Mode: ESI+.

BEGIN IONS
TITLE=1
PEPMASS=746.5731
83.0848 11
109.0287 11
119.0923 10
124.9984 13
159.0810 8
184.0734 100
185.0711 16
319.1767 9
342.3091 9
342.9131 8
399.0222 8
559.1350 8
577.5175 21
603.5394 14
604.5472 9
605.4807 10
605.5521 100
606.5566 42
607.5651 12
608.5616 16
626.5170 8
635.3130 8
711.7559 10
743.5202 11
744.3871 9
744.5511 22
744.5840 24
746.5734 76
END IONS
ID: Mass differences fit C2H8NO4P to 605.5521. Fragments with one fitting formula: 109.0287 C6H5O2+, 83.0848 C6H11+. Formula candidates: C41H81NO8P+ (score 0.15, explains 83%). RT = 8.6 min

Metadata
MS platform: maXis
Run type: pooled QC
Data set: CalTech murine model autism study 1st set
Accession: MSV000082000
